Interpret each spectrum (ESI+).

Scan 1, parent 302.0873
88.0752 18 C4H10NO+
90.9772 11
111.0264 8 C6H7S+ (loss of C7H13NO3S)
123.0442 43 C7H7O2+ (loss of C6H13NOS2)
124.0487 5
139.0208 12 C7H7OS+ (loss of C6H13NO2S)
167.0159 45 C8H7O2S+ (loss of C5H13NOS)
168.0213 9
170.0396 6
171.0475 29 C8H11O2S+ (loss of C5H9NOS)
181.0314 9 C9H9O2S+ (loss of C4H11NOS)
187.0248 10 C8H11OS2+ (loss of C5H9NO2)
211.0868 6
215.0195 100 C9H11O2S2+ (loss of C4H9NO)
216.0224 12
217.0154 7 C12H9S2+ (loss of CH11NO3)
283.1091 7
302.0876 69 C13H20NO3S2+ precursor
-> Ion formula probably C13H20NO3S2+. Estimated probability 0.60. RT 3.1 min.

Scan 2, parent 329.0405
281.0379 100 C15H9N2O2S+ (loss of CH4S)
282.0408 17
283.0350 4 C15H11N2S2+ (loss of CH2O2)
296.0615 18 C16H12N2O2S+•
297.0657 4
298.9943 5
314.0175 21 C15H10N2O2S2+•
315.0199 3
329.0408 89 C16H13N2O2S2+ precursor
-> Ion formula probably C16H13N2O2S2+. Estimated probability 0.53. RT 6.1 min.

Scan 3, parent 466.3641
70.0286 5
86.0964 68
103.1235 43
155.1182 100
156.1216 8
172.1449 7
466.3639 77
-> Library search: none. Candidate ion formulas, none certain: C26H48N3O4+, score 0.71. The first would be C26H47N3O4 as [M+H]+. Assuming C26H48N3O4+: fragments: 172.1449 C8H18N3O+, 155.1182 C8H15N2O+, 103.1235 C5H15N2+, 86.0964 C5H12N+, 70.0286 C3H4NO+. RT 9.9 min.

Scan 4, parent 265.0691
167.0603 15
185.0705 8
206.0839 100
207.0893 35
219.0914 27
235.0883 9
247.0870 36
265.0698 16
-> Ion formula C12H10N4NaO2+; adduct and structure open. Another ion of the same compound would help confirm this. Some main peaks are unassigned, so the spectrum may be mixed. RT 5.4 min.

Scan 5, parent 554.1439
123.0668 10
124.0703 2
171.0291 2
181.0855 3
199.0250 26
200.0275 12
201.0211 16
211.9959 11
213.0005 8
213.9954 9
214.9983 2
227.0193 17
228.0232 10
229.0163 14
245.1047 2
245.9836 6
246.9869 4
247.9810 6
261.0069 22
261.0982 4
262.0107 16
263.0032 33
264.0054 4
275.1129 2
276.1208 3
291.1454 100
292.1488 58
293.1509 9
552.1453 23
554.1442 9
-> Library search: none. Candidate ion formulas, none certain: C23H28N3O11S+, score 0.10. RT 7.5 min.

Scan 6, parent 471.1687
181.0859 36 C10H13O3+
182.0893 4
208.0539 6 C9H10N3OS+
232.0965 6 C13H14NO3+
256.0412 4
271.0646 100
272.0673 16
273.0623 3
425.1282 2
439.1435 3
471.1685 46 C23H27N4O5S+ precursor
-> Ion formula probably C23H27N4O5S+. Estimated probability 0.69. RT 6.4 min.

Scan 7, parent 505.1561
123.0441 12 C7H7O2+
123.0665 19 C5H7N4+
139.0215 7 C7H7OS+
167.0163 23 C8H7O2S+
168.0213 4
169.0314 2
171.0475 17 C8H11O2S+
181.0861 5 C10H13O3+
187.0250 5
215.0198 28
216.0232 3
230.1167 5 C14H16NO2+
245.1036 5
258.1120 3
261.0987 8
275.1143 6
276.1215 3
291.1457 100
292.1485 14
505.1572 61 C23H29N4O5S2+ precursor
-> Ion formula probably C23H29N4O5S2+. Estimated probability 0.53. RT 6.1 min.

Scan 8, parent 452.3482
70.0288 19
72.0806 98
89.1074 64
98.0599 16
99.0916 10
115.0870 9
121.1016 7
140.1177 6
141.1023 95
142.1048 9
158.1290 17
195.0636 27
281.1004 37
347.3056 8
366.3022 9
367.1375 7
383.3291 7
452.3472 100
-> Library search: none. Candidate ion formulas, none certain: C25H46N3O4+, score 0.53. The first would be C25H45N3O4 as [M+H]+. Assuming C25H46N3O4+: fragments: 366.3022 C22H40NO3+, 347.3056 C22H39N2O+, 158.1290 C7H16N3O+, 141.1023 C7H13N2O+, 140.1177 C7H14N3+, 121.1016 C9H13+, 115.0870 C5H11N2O+, 99.0916 C5H11N2+, 98.0599 C5H8NO+, 89.1074 C4H13N2+, 72.0806 C4H10N+, 70.0288 C3H4NO+. RT 9.8 min.

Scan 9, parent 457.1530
181.0860 24 C10H13O3+
182.0892 2
208.0540 4 C9H10N3OS+
209.0381 2
232.0966 4 C13H14NO3+
256.0414 3
261.0803 10
271.0649 86
272.0678 13
273.0622 3
289.0754 3
335.1504 15 C19H19N4O2+ (loss of C3H6O3S)
336.1531 3
351.1458 2
363.1458 3
367.1246 3
368.1291 2
371.1178 2
381.1558 3
382.1628 2
385.1328 2
395.1176 4 C20H19N4O3S+ (loss of C2H6O2)
396.1230 3
399.1117 14 C19H19N4O4S+ (loss of C3H6O)
400.1155 3
409.0975 2
413.1281 11 C20H21N4O4S+ (loss of C2H4O)
414.1333 5
427.1074 3
429.1593 18 C21H25N4O4S+ (loss of CO)
430.1620 4
439.1445 3
441.1229 3
457.1536 100 C22H25N4O5S+ precursor
-> Likely formula C22H24N4O5S ([M+H]+, ion C22H25N4O5S+). Estimated probability 0.85. RT 5.8 min.

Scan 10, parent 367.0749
260.0944 5
273.0665 8 C17H9N2O2+ (loss of C2H6O2S)
278.0500 5 C13H12NO4S+ (loss of C6H3N)
287.0836 5
288.0876 8
293.0744 39 C17H13N2OS+ (loss of C2H2O3)
294.0777 7
303.0600 54 C18H11N2OS+ (loss of CH2O2 + H2O)
304.0609 11
321.0703 100 C18H13N2O2S+ (loss of CH2O2)
322.0732 25
323.0838 11 C18H15N2O2S+ (loss of CO2)
349.0642 53 C19H13N2O3S+ (loss of H2O)
350.0686 10
367.0749 82 C19H15N2O4S+ precursor
-> Likely formula C19H14N2O4S ([M+H]+, ion C19H15N2O4S+). Estimated probability 0.86. RT 8.9 min.

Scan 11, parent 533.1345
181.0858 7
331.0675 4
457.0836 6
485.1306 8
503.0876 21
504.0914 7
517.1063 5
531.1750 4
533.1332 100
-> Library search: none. Candidate ion formulas, none certain: C22H31O11P2+, score 0.27. Mass differences fit CH4S to 485.1306. RT 8.1 min.

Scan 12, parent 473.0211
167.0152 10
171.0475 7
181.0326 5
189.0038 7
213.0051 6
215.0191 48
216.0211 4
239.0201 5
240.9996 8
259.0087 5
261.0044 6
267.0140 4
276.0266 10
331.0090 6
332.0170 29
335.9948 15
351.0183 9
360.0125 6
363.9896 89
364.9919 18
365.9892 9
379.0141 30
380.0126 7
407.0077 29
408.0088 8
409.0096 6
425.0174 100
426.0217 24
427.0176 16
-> Likely iron adduct ion: FeC14H20NO12Na+. Estimated probability 0.61. RT 9.4 min.

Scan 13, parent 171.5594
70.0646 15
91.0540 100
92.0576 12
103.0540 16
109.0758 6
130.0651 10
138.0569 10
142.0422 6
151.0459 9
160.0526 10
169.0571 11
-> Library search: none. No formula scored well. RT 4.4 min.

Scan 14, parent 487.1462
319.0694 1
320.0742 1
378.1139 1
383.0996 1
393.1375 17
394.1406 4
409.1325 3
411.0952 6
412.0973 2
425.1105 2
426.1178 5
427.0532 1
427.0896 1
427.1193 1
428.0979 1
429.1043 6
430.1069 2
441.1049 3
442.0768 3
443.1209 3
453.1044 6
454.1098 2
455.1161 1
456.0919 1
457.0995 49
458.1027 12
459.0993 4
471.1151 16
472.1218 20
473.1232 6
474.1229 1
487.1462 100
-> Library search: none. Candidate ion formulas, none certain: C21H27O13+, score 0.38. RT 7.1 min.

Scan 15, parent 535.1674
123.0666 6 C5H7N4+
167.0150 3
197.0267 22 C9H9O3S+
198.0333 11
199.0253 18
211.9950 6
214.9826 11 C8H7O3S2+
230.0065 28
245.0302 68
246.0322 8
247.0244 4
291.1451 100
292.1477 15
535.1657 57 C24H31N4O6S2+ precursor
-> Ion formula probably C24H31N4O6S2+. Another ion of the same compound would help confirm this. Estimated probability 0.75. RT 7.5 min.

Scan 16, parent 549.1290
181.0859 39 C10H13O3+
182.0895 3
199.0245 5
211.9966 2
227.0196 4
232.0967 7 C13H14NO3+
245.9841 2
261.0074 7
291.1453 19
300.0292 7
332.9940 2
348.0177 2
353.0568 2
363.0403 40
364.0432 8
365.0368 4 C14H13N4O4S2+ (loss of C10H16OS)
412.1187 1
413.1125 2
427.1432 7 C21H23N4O4S+ (loss of C3H6OS2)
428.1442 2
441.1589 9 C22H25N4O4S+ (loss of C2H4OS2)
442.1619 2
444.0905 2
459.1155 14
460.1181 4
473.1310 23
474.1380 41
475.1405 10
476.1369 3
491.0875 2 C21H23N4O4S3+ (loss of C3H6O)
519.0823 2 C22H23N4O5S3+ (loss of C2H6)
521.1346 11 C23H29N4O4S3+ (loss of CO)
522.1380 3
531.1182 5 C24H27N4O4S3+ (loss of H2O)
532.1217 2
549.1281 100 C24H29N4O5S3+ precursor
-> Ion formula probably C24H29N4O5S3+. Estimated probability 0.58. RT 7.5 min.

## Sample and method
Organism: Burkholderia
MS platform: impact
Preparation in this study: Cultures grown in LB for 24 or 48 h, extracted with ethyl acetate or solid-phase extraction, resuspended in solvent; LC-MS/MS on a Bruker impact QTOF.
Sample metadata: time: 24 h; extract: ethyl acetate; strain: Burkholderia cenocepacia C5424; medium: LB
Title: Burkholderia trimethoprim LB
Repository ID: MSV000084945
